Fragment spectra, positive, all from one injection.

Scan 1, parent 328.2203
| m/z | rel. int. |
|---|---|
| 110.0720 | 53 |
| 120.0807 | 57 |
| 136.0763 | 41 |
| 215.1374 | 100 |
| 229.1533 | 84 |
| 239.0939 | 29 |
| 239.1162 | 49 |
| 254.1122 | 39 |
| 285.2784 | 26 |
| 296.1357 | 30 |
Fragments with one fitting formula: 120.0807 C8H10N+. Commonly read as 120.0807 (phenylalanine immonium), though other structures fit. It comes off at 2.4 min.

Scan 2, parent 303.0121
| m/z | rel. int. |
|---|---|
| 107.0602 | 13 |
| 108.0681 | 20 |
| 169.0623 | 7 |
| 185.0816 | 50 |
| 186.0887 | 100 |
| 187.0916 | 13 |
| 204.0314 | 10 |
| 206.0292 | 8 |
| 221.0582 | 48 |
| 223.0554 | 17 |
Losses from the precursor: SO3 to 223.0554. It comes off at 0.8 min.

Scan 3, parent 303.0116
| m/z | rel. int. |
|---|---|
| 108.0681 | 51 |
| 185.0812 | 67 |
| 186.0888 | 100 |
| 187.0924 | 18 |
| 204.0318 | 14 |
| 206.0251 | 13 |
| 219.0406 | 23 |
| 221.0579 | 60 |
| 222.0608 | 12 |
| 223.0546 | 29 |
Losses from the precursor: SO3 to 223.0546. It comes off at 0.8 min.

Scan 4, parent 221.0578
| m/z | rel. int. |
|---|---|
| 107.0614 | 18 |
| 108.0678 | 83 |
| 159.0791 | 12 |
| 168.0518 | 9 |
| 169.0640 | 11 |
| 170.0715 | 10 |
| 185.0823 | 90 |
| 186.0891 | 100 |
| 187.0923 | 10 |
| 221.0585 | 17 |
Likely formula C10H9ClN4 ([M+H]+, ion C10H10ClN4+). This scan alone may not settle the call. Estimated probability 0.75. It comes off at 1.1 min.
Structure candidates for C10H9ClN4 [M+H]+, most likely first: 4-N-(6-chloropyridazin-3-yl)benzene-1,4-diamine, Nc1ccc(Nc2ccc(Cl)nn2)cc1 16%; other 84%
Peaks: m/z 108.0678 C6H8N2+•; m/z 159.0791 C9H9N3+•; m/z 170.0715 C10H8N3+ (H2ClN lost); m/z 185.0823 C10H9N4+ (HCl lost); m/z 186.0891 C10H10N4+•; m/z 221.0585 C10H10ClN4+ precursor

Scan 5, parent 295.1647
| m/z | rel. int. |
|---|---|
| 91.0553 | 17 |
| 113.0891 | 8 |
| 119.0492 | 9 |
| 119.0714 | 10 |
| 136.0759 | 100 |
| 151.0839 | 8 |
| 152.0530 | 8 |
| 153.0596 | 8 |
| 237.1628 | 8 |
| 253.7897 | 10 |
Likely formula C15H22N2O4 ([M+H]+, ion C15H23N2O4+). Estimated probability 0.79. It comes off at 2.1 min.
Peaks: m/z 119.0492 C8H7O+; m/z 136.0759 C8H10NO+

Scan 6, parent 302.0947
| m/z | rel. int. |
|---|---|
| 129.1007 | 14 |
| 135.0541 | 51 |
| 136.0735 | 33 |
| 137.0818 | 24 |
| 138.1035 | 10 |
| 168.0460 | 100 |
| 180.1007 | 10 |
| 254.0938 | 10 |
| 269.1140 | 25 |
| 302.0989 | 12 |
Ion formula probably C15H16N3O2S+. It comes off at 2.1 min.

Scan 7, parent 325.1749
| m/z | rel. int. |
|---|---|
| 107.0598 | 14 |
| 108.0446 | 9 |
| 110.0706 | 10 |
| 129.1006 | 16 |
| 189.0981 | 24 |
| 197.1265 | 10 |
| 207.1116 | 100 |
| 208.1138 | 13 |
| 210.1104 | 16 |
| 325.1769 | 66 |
Fragments with one fitting formula: 110.0706 C5H8N3+, 107.0598 C6H7N2+. It comes off at 2.3 min.

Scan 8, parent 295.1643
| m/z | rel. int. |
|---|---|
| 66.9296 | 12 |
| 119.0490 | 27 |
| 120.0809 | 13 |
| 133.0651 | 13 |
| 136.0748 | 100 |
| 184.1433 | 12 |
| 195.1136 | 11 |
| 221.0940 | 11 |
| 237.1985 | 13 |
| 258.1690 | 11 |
Ion formula probably C15H23N2O4+. Estimated probability 0.56. It comes off at 1.8 min.
Peaks: m/z 119.0490 C8H7O+; m/z 120.0809 C8H10N+; m/z 133.0651 C9H9O+; m/z 136.0748 C8H10NO+

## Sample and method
Organism: Homo sapiens
Instrument: maXis
Preparation in this study: C18 reversed-phase LC-MS/MS, positive polarity, maXis instrument.
Material: stool
Method: C18 LC-MS/MS, positive mode, maXis
Clinical group: inflammatory bowel disease
Dataset: IBD Biobank Stool Samples - C18-LC-MS/MS Positive Polarity
MassIVE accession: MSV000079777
